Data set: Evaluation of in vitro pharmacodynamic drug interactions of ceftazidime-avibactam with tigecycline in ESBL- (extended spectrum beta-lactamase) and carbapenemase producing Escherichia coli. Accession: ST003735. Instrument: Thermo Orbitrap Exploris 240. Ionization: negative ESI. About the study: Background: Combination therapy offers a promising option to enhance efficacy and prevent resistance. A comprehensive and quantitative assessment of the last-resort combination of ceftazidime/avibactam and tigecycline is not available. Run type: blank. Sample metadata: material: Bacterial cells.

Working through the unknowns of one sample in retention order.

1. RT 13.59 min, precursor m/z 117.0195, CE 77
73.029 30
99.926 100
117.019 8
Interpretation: Composition C4H5O4-; not identified further. The spectrum may be mixed.

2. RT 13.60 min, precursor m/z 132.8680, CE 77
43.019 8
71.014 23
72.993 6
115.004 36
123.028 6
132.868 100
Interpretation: No confident match or formula. The spectrum may be mixed.

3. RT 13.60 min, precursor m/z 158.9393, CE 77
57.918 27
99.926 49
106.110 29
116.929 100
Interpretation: Reads as inorganic or metal-containing ion.

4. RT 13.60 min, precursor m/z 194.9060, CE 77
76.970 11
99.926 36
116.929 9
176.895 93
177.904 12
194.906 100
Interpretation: Reads as inorganic or metal-containing ion.

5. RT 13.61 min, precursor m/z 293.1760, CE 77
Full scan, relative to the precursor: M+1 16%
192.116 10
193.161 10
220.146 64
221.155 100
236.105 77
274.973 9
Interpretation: [M-H]- of C17H26O4; probably CC(C)(C)C1=CC(O)(CCC(=O)O)C=C(C(C)(C)C)C1=O or a near isomer. Likely class: Prenol lipids.
Possible structures for C17H26O4 [M-H]- (probability): 0.43 CC(C)(C)C1=CC(O)(CCC(=O)O)C=C(C(C)(C)C)C1=O | 0.57 not listed
Fragment ions: 220.146 C14H20O2-• | 221.155 C14H21O2- (loss of C3H4O2) | 236.105 C13H16O4-•

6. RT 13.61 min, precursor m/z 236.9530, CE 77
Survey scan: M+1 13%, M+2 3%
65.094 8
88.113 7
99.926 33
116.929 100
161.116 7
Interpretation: Reads as inorganic or metal-containing ion.

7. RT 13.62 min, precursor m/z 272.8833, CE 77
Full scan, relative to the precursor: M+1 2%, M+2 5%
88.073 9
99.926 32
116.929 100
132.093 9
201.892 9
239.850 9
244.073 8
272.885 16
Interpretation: Reads as inorganic or metal-containing ion.

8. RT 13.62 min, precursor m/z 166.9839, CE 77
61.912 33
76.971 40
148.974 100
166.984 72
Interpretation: Tentative composition C4H7O3S2-.
Possible structures for C4H8O3S2 [M-H]- (probability): 0.05 2,3-bis(sulfanyl)oxolane-2,4-diol, OC1COC(O)(S)C1S | 0.05 CSS(=O)(=O)C=CCO (in silico) | 0.90 not listed
Fragment ions: 76.971 CHO2S- (loss of C3H6OS) | 148.974 C4H5O2S2- (loss of H2O) | 166.984 precursor

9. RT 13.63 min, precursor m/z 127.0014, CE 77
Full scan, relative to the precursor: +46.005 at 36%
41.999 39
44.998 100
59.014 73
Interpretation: Probably not a sample metabolite as such: salt cluster ion, C3H4O4Na-.

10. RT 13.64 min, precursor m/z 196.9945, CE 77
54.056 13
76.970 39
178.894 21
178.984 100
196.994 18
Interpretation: Reads as inorganic or metal-containing ion. A better scan would help confirm this.

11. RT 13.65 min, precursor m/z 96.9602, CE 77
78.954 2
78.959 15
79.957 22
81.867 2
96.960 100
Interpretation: Reads as inorganic or metal-containing ion.

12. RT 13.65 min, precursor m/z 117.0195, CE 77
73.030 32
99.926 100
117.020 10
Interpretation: Composition C4H5O4-; not identified further. The spectrum may be mixed.

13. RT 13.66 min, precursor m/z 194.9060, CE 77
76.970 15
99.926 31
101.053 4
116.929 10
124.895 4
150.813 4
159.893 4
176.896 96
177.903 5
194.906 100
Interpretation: Reads as inorganic or metal-containing ion.

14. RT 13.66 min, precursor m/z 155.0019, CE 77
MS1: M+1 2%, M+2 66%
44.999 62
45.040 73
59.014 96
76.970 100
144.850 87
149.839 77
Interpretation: Tentative composition C3H7O5S-. A better scan would help confirm this.

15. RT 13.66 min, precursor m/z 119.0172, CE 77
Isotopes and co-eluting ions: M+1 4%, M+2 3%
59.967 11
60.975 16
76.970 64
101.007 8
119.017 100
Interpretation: Tentative composition C4H7O2S-. Likely class: Sulfonyls.
Fragment ions: 60.975 CHOS- (loss of C3H6O) | 76.970 CHO2S- (loss of C3H6) | 101.007 C4H5OS- (loss of H2O) | 119.017 precursor

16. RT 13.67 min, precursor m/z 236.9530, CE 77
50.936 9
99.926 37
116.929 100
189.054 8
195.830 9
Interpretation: Reads as inorganic or metal-containing ion. A better scan would help confirm this.

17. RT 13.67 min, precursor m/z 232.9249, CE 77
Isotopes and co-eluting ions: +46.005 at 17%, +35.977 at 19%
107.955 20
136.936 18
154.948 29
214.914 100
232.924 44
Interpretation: Reads as inorganic or metal-containing ion.

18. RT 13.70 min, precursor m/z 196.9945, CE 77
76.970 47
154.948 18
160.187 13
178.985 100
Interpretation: Reads as inorganic or metal-containing ion. A better scan would help confirm this.

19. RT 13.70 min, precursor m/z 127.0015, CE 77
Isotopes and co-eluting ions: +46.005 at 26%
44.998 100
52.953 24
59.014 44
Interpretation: Probably not a sample metabolite as such: salt cluster ion, C3H4O4Na-. A better scan would help confirm this.
